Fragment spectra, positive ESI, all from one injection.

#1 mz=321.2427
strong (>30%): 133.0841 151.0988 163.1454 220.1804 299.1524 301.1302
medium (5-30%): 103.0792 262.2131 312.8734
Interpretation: Composition C18H34NaO3+; not identified further. This ion alone may not settle the call. Observed at 6.2 min.

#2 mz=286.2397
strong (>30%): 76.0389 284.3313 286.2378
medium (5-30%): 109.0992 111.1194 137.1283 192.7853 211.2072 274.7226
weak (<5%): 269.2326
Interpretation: Tentatively Gly-C14:0, CCCCCCCCCCCCCC(=O)NCC(=O)O or a related isomer (C16H31NO3, [M+H]+). Class: Carboxylic acids and derivatives. (p = 0.52). Observed at 6.2 min.
Assigned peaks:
- 286.2378 C16H32NO3+ (precursor)
- 76.0389 C2H6NO2+
Candidates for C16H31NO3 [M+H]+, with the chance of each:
- Gly-C14:0, CCCCCCCCCCCCCC(=O)NCC(=O)O 32%
- not listed 68%

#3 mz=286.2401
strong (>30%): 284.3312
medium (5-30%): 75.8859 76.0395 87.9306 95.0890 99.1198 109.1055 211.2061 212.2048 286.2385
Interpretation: Ion formula probably C16H32NO3+. Much of the strong signal is not assigned to this ion. Observed at 6.3 min.

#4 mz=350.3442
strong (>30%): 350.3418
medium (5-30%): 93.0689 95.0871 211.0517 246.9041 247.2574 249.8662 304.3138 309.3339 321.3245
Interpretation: Ion formula probably C23H44NO+. A better scan would help confirm this. Much of the strong signal is not assigned to this ion. Observed at 6.3 min.

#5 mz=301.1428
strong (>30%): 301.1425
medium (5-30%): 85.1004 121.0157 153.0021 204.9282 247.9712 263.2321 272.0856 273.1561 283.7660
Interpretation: Ion formula probably C16H22NaO4+. A better scan would help confirm this. Much of the strong signal is not assigned to this ion. Observed at 6.3 min.

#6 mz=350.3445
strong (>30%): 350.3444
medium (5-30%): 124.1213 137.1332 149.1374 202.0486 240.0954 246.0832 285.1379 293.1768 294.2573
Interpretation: Ion formula probably C23H44NO+. A better scan would help confirm this. Observed at 6.3 min.

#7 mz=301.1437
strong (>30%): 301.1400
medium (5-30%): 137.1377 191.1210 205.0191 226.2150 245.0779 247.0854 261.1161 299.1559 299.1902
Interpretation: Ion formula probably C16H22NaO4+. Observed at 6.4 min.

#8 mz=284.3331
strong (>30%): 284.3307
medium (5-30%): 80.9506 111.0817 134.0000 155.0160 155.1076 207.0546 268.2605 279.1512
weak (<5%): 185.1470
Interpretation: Ion formula probably C19H42N+. Observed at 6.4 min.

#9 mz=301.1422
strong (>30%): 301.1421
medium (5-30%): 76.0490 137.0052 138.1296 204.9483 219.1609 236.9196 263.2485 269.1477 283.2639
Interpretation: Ion formula probably C16H22NaO4+. A better scan would help confirm this. Much of the strong signal is not assigned to this ion. Observed at 6.4 min.

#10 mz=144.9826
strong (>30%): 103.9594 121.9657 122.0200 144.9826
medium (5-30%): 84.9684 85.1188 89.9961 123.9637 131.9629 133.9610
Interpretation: Likely iron adduct ion: FeC3H7NO2+. (p = 0.96). Observed at 6.4 min.

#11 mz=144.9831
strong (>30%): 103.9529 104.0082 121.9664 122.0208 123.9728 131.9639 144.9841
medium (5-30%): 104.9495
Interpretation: Likely iron adduct ion: FeC3H7NO2+. (p = 0.96). Observed at 6.5 min.

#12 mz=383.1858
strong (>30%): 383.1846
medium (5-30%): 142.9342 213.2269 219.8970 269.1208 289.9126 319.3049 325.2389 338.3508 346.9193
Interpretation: Ion formula probably C21H28NaO5+. A better scan would help confirm this. Much of the strong signal is not assigned to this ion. Observed at 6.6 min.

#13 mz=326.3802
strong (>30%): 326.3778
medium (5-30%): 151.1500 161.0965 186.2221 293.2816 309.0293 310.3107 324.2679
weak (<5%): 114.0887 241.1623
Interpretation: Tentatively Didecyl-dimethylammonium, CCCCCCCCCC[N+](C)(C)CCCCCCCCCC or a related isomer (C22H48N, [M]+). Observed at 6.7 min.

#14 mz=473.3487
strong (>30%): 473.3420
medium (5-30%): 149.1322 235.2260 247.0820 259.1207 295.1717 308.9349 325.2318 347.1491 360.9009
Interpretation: Ion formula probably C24H50NaO7+. This ion alone may not settle the call. Observed at 6.7 min.

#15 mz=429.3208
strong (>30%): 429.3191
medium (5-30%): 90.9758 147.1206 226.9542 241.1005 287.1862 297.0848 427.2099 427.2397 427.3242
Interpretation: Ion formula probably C22H46NaO6+. This ion alone may not settle the call. Observed at 6.7 min.

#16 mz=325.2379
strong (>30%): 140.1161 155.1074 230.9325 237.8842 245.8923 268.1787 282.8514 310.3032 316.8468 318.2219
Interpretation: Ion formula probably C17H34NaO4+. This ion alone may not settle the call. Much of the strong signal is not assigned to this ion. Observed at 6.7 min.

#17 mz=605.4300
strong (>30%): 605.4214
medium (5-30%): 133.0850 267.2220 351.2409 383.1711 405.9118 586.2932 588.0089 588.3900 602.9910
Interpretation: Ion formula probably C30H62NaO10+. This ion alone may not settle the call. Much of the strong signal is not assigned to this ion. Observed at 6.7 min.

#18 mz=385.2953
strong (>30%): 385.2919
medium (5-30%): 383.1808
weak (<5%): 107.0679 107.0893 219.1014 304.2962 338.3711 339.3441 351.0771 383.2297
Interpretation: Ion formula probably C20H42NaO5+. This ion alone may not settle the call. Observed at 6.7 min.

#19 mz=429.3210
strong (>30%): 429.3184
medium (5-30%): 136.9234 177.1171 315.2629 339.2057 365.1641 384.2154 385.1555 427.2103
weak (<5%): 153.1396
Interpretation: Ion formula probably C22H46NaO6+. This ion alone may not settle the call. Observed at 6.7 min.

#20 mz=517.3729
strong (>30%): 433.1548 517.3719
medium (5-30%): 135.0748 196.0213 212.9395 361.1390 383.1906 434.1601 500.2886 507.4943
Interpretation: Ion formula probably C26H54NaO8+. This ion alone may not settle the call. Observed at 6.8 min.

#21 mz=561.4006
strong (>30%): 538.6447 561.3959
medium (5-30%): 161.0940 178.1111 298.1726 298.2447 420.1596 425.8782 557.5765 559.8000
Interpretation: Ion formula probably C28H58NaO9+. This ion alone may not settle the call. Much of the strong signal is not assigned to this ion. Observed at 6.8 min.

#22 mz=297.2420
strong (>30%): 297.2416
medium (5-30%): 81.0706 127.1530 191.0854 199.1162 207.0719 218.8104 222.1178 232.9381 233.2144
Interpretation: Ion formula probably C16H34NaO3+. This ion alone may not settle the call. Observed at 6.8 min.

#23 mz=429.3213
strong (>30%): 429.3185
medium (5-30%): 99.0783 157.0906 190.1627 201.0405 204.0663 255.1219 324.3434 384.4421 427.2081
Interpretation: Ion formula probably C22H46NaO6+. This ion alone may not settle the call. Observed at 6.8 min.

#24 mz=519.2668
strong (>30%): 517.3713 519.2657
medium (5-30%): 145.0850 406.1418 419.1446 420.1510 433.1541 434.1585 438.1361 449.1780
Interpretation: Ion formula probably C34H35N2O3+. Observed at 6.8 min.

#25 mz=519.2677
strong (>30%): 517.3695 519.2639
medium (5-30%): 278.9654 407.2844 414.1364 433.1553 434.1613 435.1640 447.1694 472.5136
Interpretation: Ion formula probably C34H35N2O3+. Observed at 6.8 min.

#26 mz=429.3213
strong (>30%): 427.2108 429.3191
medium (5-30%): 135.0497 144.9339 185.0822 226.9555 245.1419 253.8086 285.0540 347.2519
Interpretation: Ion formula probably C22H46NaO6+. This ion alone may not settle the call. Observed at 6.8 min.

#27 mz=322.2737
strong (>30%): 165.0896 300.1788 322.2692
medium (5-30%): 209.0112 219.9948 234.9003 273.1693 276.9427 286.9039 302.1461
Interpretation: Composition C18H37NNaO2+; not identified further. This ion alone may not settle the call. Observed at 6.8 min.

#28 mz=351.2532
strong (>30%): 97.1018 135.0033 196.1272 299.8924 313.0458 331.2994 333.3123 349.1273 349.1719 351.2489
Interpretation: Composition C19H36NaO4+; not identified further. This ion alone may not settle the call. Much of the strong signal is not assigned to this ion. Observed at 6.8 min.

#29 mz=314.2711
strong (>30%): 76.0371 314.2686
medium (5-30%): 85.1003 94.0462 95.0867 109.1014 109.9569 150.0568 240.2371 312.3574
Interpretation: Composition C18H36NO3+; not identified further. Much of the strong signal is not assigned to this ion. Observed at 6.9 min.

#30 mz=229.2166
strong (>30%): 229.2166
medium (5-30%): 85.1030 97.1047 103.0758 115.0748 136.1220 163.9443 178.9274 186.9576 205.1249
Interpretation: Ion formula probably C14H29O2+. A better scan would help confirm this. Much of the strong signal is not assigned to this ion. Observed at 7.0 min.

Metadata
Species: Homo sapiens
Instrument: maXis
Method: C18 reverse phase, ESI positive, maXis
Clinical group: healthy
Extract: ethanol-water (1:1)
Material: hand skin swab
Project: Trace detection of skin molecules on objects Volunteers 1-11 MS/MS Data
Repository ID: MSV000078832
